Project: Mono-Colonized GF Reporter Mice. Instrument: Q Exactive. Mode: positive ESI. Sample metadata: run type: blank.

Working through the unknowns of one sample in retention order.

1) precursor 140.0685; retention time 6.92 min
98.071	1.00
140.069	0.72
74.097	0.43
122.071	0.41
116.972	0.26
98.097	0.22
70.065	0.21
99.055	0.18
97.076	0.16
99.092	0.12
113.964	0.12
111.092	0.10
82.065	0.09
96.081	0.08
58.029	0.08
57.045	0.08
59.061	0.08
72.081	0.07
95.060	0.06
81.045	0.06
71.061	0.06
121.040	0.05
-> By mass alone: 99.055 C4H7N2O+, 98.071 C4H8N3+, 95.060 C5H7N2+, 81.045 C4H5N2+, 72.081 C4H10N+, 71.061 C3H7N2+, 70.065 C4H8N+, 59.061 C2H7N2+, 58.029 C2H4NO+.

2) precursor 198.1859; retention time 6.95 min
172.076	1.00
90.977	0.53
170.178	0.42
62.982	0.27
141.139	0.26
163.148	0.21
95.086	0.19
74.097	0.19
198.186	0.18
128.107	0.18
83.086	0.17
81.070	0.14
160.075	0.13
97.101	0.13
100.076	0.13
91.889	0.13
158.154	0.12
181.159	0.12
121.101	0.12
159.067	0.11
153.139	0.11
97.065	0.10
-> Composition C12H24NO+; not identified further. A better scan would help confirm this. Much of the strong signal is not assigned to this ion.

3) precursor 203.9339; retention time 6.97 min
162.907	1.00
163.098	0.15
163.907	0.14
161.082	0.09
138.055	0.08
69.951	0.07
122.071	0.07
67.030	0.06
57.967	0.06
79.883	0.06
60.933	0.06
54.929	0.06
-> Reads as inorganic or metal-containing ion. Confidence 0.80.
